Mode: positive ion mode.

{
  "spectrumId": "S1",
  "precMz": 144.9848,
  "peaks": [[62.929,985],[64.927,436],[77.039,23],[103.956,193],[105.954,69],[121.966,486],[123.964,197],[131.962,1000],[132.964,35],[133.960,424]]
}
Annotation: Likely inorganic or metal-containing ion. Observed at 1400 s.

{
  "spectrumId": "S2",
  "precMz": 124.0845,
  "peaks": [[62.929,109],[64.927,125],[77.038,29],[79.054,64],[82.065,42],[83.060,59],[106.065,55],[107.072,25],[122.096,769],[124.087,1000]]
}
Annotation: Unknown. Observed at 1403 s.

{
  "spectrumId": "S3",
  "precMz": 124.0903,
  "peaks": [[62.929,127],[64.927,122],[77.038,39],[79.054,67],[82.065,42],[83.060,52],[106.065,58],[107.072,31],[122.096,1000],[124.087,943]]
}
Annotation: Unknown. Observed at 1416 s.

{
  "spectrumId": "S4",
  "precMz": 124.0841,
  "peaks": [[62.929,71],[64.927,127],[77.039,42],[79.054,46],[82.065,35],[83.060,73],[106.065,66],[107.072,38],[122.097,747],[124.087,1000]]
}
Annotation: Unassigned. Observed at 1434 s.

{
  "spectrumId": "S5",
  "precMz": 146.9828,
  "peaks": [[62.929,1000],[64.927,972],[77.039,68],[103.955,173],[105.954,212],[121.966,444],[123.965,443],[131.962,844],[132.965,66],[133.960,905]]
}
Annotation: Likely inorganic or metal-containing ion. Observed at 1437 s.

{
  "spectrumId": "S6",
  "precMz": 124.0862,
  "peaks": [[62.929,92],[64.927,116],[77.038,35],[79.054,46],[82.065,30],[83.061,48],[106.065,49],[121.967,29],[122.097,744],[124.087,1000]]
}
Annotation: Best ion formula, uncertain: C6H10N3+. This spectrum alone may not be enough to confirm it. Observed at 1440 s.

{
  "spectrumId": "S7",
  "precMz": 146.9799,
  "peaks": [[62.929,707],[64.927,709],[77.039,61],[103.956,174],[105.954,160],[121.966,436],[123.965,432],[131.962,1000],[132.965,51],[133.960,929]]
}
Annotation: Likely inorganic or metal-containing ion. Observed at 1448 s.

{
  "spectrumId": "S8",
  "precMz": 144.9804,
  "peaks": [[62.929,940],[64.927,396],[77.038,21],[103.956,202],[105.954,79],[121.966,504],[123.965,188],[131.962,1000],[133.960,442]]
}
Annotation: Likely inorganic or metal-containing ion. Observed at 1450 s.

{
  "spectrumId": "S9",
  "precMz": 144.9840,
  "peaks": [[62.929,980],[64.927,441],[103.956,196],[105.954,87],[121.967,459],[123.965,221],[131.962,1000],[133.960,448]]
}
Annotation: Likely inorganic or metal-containing ion. Observed at 1452 s.

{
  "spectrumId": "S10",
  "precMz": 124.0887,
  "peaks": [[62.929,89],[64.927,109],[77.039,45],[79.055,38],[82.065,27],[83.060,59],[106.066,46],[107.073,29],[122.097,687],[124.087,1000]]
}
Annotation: Low-mass fragments fit 79.055 C6H7+, 77.039 C6H5+. Observed at 1454 s.

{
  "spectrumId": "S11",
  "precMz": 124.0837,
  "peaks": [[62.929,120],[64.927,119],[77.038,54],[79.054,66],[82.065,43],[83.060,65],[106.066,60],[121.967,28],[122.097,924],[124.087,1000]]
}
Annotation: No annotation. Observed at 1474 s.

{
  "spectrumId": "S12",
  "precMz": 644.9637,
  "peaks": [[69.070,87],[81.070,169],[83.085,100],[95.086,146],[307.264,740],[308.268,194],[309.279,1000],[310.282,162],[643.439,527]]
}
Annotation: Low-mass fragments fit 95.086 C7H11+, 83.085 C6H11+, 81.070 C6H9+, 69.070 C5H9+. Observed at 1475 s.

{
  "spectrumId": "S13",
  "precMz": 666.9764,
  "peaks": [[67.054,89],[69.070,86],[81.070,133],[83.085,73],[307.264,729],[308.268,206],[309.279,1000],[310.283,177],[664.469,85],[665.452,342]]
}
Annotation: Low-mass fragments fit 83.085 C6H11+, 81.070 C6H9+, 69.070 C5H9+, 67.054 C5H7+. Observed at 1481 s.

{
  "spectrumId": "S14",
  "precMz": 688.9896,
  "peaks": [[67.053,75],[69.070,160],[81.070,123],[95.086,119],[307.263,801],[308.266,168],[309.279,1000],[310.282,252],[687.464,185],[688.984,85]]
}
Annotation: Low-mass fragments fit 95.086 C7H11+, 81.070 C6H9+, 69.070 C5H9+. Observed at 1489 s.

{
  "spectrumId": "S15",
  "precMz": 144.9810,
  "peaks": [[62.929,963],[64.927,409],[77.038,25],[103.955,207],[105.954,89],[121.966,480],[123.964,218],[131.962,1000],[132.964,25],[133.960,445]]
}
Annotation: Likely inorganic or metal-containing ion. Observed at 1489 s.

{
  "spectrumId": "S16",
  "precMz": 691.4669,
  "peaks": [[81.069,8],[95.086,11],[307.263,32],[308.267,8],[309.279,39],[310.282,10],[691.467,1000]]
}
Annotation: Low-mass fragments fit 95.086 C7H11+, 81.069 C6H9+. Observed at 1490 s.

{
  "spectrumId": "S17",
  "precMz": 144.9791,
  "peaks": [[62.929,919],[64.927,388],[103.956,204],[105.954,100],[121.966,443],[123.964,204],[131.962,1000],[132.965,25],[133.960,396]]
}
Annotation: Likely inorganic or metal-containing ion. Observed at 1497 s.

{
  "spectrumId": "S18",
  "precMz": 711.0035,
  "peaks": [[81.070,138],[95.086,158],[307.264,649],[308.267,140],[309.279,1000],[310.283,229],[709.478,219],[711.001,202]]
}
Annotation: Low-mass fragments fit 95.086 C7H11+, 81.070 C6H9+. Observed at 1499 s.

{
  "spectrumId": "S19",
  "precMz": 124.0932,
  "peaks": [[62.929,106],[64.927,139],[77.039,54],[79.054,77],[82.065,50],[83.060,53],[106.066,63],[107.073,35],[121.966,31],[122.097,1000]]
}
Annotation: Unassigned. Observed at 1500 s.

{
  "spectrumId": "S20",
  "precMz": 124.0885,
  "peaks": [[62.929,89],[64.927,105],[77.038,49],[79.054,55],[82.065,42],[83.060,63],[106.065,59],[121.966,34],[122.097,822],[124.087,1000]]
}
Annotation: Low-mass fragments fit 83.060 C4H7N2+, 82.065 C5H8N+, 79.054 C6H7+, 77.038 C6H5+. Observed at 1501 s.

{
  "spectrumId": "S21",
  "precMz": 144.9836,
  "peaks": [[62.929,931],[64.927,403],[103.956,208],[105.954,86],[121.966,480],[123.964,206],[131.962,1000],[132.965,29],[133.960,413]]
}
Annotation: Likely inorganic or metal-containing ion. Observed at 1502 s.

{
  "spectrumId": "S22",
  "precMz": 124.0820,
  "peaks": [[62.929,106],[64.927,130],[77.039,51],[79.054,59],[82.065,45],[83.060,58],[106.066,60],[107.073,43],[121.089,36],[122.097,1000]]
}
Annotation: Unknown. Observed at 1506 s.

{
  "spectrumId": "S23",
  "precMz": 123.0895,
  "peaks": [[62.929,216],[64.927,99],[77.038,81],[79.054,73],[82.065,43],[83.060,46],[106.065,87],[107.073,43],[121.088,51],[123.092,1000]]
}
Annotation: Low-mass fragments fit 82.065 C5H8N+, 77.038 C6H5+. Observed at 1510 s.

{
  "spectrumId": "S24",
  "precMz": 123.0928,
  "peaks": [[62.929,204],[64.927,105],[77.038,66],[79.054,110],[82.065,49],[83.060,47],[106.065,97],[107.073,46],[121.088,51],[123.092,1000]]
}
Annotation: Likely formula C7H10N2 ([M+H]+, ion C7H11N2+). Observed at 1512 s.

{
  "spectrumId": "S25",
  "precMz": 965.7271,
  "peaks": [[309.280,8,"C20H37O2+"],[683.468,7,"C36H68NaO10+"],[965.727,1000,"precursor"]]
}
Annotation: [M+Na]+ of C54H102O12; a weak lead is CCCCCCCCC=CCCCCCCCC(=O)OCCOCCOCCOCCOCCOCCOCCOCCOCCOC(=O)CCCCCCCC=CCCCCCCCC or something close to it. A better scan would help confirm this. Observed at 1516 s.
Structure candidates for C54H102O12 [M+Na]+, most likely first: CCCCCCCCC=CCCCCCCCC(=O)OCCOCCOCCOCCOCCOCCOCCOCCOCCOC(=O)CCCCCCCC=CCCCCCCCC, p=0.67 | not listed, p=0.33

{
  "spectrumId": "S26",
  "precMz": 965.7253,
  "peaks": [[683.470,8],[684.473,5],[755.490,6,"C39H72NaO12+"],[965.725,1000,"precursor"]]
}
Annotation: [M+Na]+ of C54H102O12; a weak lead is CCCCCCCCC=CCCCCCCCC(=O)OCCOCCOCCOCCOCCOCCOCCOCCOCCOC(=O)CCCCCCCC=CCCCCCCCC or something close to it. A better scan would help confirm this. Observed at 1518 s.
Structure candidates for C54H102O12 [M+Na]+, most likely first: CCCCCCCCC=CCCCCCCCC(=O)OCCOCCOCCOCCOCCOCCOCCOCCOCCOC(=O)CCCCCCCC=CCCCCCCCC, p=0.67 | not listed, p=0.33

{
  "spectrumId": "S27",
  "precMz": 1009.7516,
  "peaks": [[309.280,7,"C20H37O2+"],[310.281,9],[727.496,16],[728.499,11],[799.516,6,"C41H76NaO13+"],[1009.751,1000,"precursor"]]
}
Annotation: Likely formula C56H106O13 ([M+Na]+, ion C56H106NaO13+). Observed at 1519 s.
Structure candidates for C56H106O13 [M+Na]+, most likely first: CCCCCCCCC=CCCCCCCCC(=O)OCCOCCOCCOCCOCCOCCOCCOCCOCCOCCOC(=O)CCCCCCCC=CCCCCCCCC (in silico), p=0.20 | not listed, p=0.80

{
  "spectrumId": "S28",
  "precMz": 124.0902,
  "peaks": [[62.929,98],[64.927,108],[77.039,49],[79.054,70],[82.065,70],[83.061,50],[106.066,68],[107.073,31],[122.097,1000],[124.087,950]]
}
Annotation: Low-mass fragments fit 79.054 C6H7+. Observed at 1525 s.

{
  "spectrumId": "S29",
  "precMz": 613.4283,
  "peaks": [[309.280,24,"C20H37O2+"],[415.254,17],[613.428,1000,"precursor"]]
}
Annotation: Likely formula C32H62O9 ([M+Na]+, ion C32H62NaO9+). A better scan would help confirm this. Observed at 1531 s.
Structure candidates for C32H62O9 [M+Na]+, most likely first: CCCCCCCCC=CCCCCCCCC(=O)OCCOCCOCCOCCOCCOCCOCCO (in silico), p=0.15 | not listed, p=0.85

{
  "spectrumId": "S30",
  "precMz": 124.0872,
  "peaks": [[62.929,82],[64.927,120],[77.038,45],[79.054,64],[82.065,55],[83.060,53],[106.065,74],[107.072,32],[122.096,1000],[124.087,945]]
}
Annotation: Best ion formula, uncertain: C6H10N3+. Observed at 1531 s.

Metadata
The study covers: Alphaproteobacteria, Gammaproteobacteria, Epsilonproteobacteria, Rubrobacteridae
Mass spectrometer: maXis
Material: bacterial cells
Method: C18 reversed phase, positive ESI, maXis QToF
Extract: acetone extract of biomass
Study: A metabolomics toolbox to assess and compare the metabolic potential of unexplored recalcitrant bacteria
